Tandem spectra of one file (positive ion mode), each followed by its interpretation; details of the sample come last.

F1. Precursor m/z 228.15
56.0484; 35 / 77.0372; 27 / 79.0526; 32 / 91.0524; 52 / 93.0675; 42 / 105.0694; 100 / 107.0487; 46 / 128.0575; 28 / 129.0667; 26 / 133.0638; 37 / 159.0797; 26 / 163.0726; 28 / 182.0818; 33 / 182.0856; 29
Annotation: No formula scored well. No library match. Elutes at 13.0 min.

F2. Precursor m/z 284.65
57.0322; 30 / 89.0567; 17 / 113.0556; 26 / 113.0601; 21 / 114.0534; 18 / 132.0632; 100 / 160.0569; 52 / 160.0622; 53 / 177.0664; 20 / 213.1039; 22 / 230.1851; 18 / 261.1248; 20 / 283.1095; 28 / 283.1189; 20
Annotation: No formula scored well. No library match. Elutes at 13.0 min.

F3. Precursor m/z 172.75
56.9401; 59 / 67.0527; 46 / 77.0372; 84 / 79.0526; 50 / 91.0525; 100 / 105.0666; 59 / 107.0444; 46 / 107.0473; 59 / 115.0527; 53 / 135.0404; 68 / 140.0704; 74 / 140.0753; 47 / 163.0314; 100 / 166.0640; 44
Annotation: No formula scored well. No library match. Elutes at 13.0 min.

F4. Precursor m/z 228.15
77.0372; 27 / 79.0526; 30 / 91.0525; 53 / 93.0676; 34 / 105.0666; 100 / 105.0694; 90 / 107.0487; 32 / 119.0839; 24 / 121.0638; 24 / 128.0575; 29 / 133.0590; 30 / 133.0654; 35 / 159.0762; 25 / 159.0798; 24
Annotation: No formula scored well. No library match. Elutes at 13.0 min.

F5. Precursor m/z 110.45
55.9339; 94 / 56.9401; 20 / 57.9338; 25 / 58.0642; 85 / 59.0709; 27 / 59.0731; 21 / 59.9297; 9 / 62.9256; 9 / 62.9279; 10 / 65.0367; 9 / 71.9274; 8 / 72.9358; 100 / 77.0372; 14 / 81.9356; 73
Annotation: No formula scored well. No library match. Elutes at 13.0 min.

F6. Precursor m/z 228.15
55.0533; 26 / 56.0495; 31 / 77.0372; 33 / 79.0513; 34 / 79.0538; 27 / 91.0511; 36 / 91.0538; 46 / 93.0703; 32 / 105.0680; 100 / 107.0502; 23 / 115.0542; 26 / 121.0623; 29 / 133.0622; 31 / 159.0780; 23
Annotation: By mass alone: 115.0542 C9H7+, 93.0703 C7H9+, 79.0538 C6H7+, 56.0495 C3H6N+. No formula scored well. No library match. Elutes at 13.0 min.

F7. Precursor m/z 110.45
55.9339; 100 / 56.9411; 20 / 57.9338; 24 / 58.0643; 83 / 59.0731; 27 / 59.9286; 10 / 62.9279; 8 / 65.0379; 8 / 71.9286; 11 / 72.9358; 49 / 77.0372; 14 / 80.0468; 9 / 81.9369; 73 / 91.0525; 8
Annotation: No formula scored well. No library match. Elutes at 13.0 min.

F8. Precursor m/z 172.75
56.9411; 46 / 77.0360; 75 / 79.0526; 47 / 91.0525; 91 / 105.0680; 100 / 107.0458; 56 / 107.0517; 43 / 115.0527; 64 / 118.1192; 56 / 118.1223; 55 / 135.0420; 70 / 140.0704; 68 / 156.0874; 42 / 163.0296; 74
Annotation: No formula scored well. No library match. Elutes at 13.0 min.

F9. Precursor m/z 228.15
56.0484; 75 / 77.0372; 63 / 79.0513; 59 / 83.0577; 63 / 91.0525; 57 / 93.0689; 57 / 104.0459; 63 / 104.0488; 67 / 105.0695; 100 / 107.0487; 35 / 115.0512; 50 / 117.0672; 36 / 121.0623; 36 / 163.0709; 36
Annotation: No formula scored well. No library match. Elutes at 13.0 min.

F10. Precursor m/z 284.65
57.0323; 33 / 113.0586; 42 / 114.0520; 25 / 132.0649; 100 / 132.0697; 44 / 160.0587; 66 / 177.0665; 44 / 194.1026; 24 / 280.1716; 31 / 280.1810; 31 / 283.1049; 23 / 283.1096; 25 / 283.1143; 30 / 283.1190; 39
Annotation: No formula scored well. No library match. Elutes at 13.0 min.

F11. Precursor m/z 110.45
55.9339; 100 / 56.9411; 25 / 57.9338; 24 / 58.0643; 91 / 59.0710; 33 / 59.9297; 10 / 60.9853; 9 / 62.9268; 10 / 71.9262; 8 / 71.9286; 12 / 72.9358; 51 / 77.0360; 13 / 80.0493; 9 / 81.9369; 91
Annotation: No formula scored well. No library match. Elutes at 13.0 min.

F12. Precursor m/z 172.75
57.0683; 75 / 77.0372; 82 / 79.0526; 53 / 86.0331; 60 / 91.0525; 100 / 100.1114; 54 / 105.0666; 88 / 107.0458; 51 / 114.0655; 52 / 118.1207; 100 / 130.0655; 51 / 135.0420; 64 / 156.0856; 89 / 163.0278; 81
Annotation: No formula scored well. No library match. Elutes at 13.0 min.

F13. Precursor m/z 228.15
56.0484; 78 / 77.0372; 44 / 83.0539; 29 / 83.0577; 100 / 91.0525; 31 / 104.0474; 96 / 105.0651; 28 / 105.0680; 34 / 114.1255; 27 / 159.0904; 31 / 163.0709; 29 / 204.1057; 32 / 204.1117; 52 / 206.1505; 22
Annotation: No formula scored well. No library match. Elutes at 13.0 min.

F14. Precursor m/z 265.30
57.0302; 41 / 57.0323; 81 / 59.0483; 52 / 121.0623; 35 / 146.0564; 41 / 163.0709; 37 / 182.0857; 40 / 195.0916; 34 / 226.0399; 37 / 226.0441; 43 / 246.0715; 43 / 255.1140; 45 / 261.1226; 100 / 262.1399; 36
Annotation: No formula scored well. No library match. Elutes at 13.1 min.

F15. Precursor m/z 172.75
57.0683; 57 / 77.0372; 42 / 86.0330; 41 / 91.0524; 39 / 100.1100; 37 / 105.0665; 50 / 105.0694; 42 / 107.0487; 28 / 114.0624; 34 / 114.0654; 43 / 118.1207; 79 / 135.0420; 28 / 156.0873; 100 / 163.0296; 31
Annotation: No formula scored well. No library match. Elutes at 13.1 min.

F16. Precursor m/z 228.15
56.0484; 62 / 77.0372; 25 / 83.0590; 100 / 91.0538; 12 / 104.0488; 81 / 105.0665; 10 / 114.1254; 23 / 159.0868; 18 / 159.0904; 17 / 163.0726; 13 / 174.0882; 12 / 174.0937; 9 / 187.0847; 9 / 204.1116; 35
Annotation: No formula scored well. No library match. Elutes at 13.1 min.

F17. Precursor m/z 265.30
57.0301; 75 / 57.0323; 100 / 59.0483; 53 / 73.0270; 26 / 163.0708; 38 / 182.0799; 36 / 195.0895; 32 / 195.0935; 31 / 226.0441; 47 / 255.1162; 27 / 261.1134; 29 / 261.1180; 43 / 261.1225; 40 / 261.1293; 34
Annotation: No formula scored well. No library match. Elutes at 13.1 min.

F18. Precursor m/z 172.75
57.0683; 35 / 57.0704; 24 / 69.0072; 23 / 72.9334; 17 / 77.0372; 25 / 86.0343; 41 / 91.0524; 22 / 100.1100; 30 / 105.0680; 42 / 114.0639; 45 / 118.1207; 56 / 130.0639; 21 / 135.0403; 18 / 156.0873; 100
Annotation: No formula scored well. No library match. Elutes at 13.1 min.

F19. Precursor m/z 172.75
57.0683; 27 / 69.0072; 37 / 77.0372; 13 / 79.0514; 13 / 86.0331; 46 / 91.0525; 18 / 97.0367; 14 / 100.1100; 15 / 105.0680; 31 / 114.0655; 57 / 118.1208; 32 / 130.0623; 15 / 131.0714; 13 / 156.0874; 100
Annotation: No formula scored well. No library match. Elutes at 13.1 min.

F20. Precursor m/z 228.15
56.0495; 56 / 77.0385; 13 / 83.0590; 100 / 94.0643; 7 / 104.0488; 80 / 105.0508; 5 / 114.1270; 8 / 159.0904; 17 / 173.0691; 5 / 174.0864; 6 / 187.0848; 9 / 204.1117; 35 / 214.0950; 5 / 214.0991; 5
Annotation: By mass alone: 77.0385 C6H5+, 56.0495 C3H6N+. No formula scored well. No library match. Elutes at 13.1 min.

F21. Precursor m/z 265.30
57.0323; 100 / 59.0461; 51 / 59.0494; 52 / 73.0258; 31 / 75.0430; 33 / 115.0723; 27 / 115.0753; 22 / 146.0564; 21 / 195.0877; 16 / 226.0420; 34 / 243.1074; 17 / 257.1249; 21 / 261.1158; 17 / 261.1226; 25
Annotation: By mass alone: 59.0494 C3H7O+. No formula scored well. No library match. Elutes at 13.1 min.

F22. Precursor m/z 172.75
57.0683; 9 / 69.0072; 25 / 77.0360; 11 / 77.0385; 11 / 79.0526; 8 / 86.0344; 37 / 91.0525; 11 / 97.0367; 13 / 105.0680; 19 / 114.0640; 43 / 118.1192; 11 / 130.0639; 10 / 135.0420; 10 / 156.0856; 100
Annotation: No formula scored well. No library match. Elutes at 13.1 min.

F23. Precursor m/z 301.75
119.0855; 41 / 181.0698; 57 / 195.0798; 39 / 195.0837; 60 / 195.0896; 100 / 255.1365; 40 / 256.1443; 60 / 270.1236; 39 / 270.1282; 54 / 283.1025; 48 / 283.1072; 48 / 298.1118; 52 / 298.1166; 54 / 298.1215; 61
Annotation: No formula scored well. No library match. Elutes at 13.1 min.

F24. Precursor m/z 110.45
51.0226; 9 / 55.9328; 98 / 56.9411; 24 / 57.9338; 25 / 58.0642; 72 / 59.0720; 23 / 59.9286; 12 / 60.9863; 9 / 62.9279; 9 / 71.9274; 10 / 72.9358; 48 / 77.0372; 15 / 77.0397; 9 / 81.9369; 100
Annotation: No formula scored well. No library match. Elutes at 13.1 min.

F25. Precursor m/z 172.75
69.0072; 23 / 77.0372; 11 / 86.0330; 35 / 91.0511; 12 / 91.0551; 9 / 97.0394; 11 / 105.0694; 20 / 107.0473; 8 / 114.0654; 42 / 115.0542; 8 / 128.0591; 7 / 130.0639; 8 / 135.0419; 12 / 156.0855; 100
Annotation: No formula scored well. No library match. Elutes at 13.1 min.

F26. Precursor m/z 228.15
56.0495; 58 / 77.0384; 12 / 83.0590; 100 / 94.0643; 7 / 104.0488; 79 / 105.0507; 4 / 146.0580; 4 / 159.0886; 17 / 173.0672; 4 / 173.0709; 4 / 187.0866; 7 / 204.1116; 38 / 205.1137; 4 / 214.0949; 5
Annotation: By mass alone: 77.0384 C6H5+, 56.0495 C3H6N+. No formula scored well. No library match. Elutes at 13.1 min.

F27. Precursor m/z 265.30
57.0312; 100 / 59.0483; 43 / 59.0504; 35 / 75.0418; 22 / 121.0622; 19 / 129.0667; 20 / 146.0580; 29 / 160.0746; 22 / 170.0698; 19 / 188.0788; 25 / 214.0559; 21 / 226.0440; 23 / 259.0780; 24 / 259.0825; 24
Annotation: No formula scored well. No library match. Elutes at 13.1 min.

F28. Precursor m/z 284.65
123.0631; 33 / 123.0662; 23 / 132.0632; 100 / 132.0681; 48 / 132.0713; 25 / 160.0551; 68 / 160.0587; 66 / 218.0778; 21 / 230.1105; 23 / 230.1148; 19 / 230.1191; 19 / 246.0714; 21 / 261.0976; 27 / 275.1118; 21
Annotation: No formula scored well. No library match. Elutes at 13.1 min.

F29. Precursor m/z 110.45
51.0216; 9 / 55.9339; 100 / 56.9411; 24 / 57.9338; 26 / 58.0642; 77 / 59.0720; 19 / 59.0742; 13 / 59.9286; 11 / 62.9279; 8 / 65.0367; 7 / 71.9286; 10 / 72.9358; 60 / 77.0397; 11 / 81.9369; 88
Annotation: No formula scored well. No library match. Elutes at 13.1 min.

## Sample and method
Source given for the study: Water
Material: river water passive sampler extract
Method: in-house method, reversed-phase LC-HRMS
Accession: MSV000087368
